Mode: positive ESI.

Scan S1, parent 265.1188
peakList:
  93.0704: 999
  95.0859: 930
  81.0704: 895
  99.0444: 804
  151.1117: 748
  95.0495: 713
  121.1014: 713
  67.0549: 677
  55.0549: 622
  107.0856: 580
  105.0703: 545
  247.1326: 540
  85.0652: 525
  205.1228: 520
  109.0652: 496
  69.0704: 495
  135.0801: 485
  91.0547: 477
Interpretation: The ion is C13H17N2O4+. A better scan would help confirm this. Eluted at 6.9 min.
Peak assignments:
151.1117 C10H15O+ loss of C3H2N2O3
135.0801 C9H11O+ loss of C4H6N2O3
121.1014 C9H13+ loss of C4H4N2O4
109.0652 C7H9O+ loss of C6H8N2O3
107.0856 C8H11+ loss of C5H6N2O4
105.0703 C8H9+ loss of C5H8N2O4
99.0444 C5H7O2+ loss of C8H10N2O2
95.0859 C7H11+ loss of C6H6N2O4
95.0495 C6H7O+ loss of C7H10N2O3
93.0704 C7H9+ loss of C6H8N2O4
91.0547 C7H7+ loss of C6H10N2O4
85.0652 C5H9O+ loss of C8H8N2O3
81.0704 C6H9+ loss of C7H8N2O4
69.0704 C5H9+ loss of C8H8N2O4
67.0549 C5H7+ loss of C8H10N2O4
55.0549 C4H7+

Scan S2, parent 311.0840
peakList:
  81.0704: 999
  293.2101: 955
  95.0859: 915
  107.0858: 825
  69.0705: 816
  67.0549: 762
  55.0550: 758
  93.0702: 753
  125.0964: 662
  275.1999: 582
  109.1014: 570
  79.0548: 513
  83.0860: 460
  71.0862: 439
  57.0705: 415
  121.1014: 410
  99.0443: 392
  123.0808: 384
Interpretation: Low-mass fragments fit 109.1014 C8H13+, 107.0858 C8H11+, 95.0859 C7H11+, 93.0702 C7H9+, 83.0860 C6H11+, 81.0704 C6H9+, 79.0548 C6H7+, 71.0862 C5H11+, 69.0705 C5H9+, 67.0549 C5H7+, 57.0705 C4H9+, 55.0550 C4H7+. Eluted at 6.9 min.

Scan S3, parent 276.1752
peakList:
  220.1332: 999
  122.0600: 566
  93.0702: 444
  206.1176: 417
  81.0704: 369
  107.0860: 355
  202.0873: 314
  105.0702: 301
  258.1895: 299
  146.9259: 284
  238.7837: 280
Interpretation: The ion is C20H22N+. A better scan would help confirm this. Eluted at 6.9 min.

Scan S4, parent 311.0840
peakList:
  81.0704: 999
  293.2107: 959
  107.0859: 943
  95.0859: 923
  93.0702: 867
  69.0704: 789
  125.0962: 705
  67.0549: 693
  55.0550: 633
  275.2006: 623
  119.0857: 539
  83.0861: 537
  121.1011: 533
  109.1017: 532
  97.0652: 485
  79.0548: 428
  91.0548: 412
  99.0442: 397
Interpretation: Low-mass fragments fit 119.0857 C9H11+, 109.1017 C8H13+, 107.0859 C8H11+, 95.0859 C7H11+, 93.0702 C7H9+, 91.0548 C7H7+, 83.0861 C6H11+, 81.0704 C6H9+, 79.0548 C6H7+, 69.0704 C5H9+, 67.0549 C5H7+, 55.0550 C4H7+. Eluted at 6.9 min.

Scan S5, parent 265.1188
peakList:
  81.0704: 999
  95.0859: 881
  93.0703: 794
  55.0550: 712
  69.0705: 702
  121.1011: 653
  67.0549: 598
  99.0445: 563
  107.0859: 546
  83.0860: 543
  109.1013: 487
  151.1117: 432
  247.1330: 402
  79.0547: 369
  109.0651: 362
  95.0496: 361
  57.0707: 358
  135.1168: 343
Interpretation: The ion is C13H17N2O4+. A better scan would help confirm this. Eluted at 6.9 min.
Peak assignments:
151.1117 C10H15O+ loss of C3H2N2O3
135.1168 C10H15+ loss of C3H2N2O4
121.1011 C9H13+ loss of C4H4N2O4
109.1013 C8H13+ loss of C5H4N2O4
109.0651 C7H9O+ loss of C6H8N2O3
107.0859 C8H11+ loss of C5H6N2O4
99.0445 C5H7O2+ loss of C8H10N2O2
95.0859 C7H11+ loss of C6H6N2O4
95.0496 C6H7O+ loss of C7H10N2O3
93.0703 C7H9+ loss of C6H8N2O4
83.0860 C6H11+ loss of C7H6N2O4
81.0704 C6H9+ loss of C7H8N2O4
79.0547 C6H7+ loss of C7H10N2O4
69.0705 C5H9+ loss of C8H8N2O4
67.0549 C5H7+ loss of C8H10N2O4
57.0707 C4H9+
55.0550 C4H7+

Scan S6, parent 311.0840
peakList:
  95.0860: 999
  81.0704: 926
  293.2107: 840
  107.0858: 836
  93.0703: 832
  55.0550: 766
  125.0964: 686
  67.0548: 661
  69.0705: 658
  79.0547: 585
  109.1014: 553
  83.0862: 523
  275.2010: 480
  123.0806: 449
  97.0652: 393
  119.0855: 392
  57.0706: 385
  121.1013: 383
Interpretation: Low-mass fragments fit 119.0855 C9H11+, 109.1014 C8H13+, 107.0858 C8H11+, 95.0860 C7H11+, 93.0703 C7H9+, 83.0862 C6H11+, 81.0704 C6H9+, 79.0547 C6H7+, 69.0705 C5H9+, 67.0548 C5H7+, 57.0706 C4H9+, 55.0550 C4H7+. Eluted at 6.9 min.

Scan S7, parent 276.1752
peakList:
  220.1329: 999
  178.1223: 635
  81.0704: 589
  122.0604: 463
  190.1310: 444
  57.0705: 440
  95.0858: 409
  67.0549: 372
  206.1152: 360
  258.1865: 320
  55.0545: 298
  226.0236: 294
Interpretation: Best ion formula, uncertain: C20H22N+. A better scan would help confirm this. Eluted at 6.9 min.

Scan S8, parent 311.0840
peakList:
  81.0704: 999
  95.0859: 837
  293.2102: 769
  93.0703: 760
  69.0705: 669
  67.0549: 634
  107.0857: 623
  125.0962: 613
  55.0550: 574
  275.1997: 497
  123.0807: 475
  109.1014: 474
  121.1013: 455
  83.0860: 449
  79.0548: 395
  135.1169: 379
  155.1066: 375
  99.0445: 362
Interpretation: Low-mass fragments fit 109.1014 C8H13+, 107.0857 C8H11+, 95.0859 C7H11+, 93.0703 C7H9+, 83.0860 C6H11+, 81.0704 C6H9+, 79.0548 C6H7+, 69.0705 C5H9+, 67.0549 C5H7+, 55.0550 C4H7+. Eluted at 6.9 min.

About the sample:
Source given for the study: chemicals
Mass spectrometer: Q Exactive Plus
Study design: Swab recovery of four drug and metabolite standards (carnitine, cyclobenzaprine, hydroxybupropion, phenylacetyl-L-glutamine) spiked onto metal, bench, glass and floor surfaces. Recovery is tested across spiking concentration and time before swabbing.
This injection: setting: Metal surface; material: hydroxybupropion; time: 20160 min; dose: 0.05 uM
Dataset: Swabbing Project Massive Documents data
Tags: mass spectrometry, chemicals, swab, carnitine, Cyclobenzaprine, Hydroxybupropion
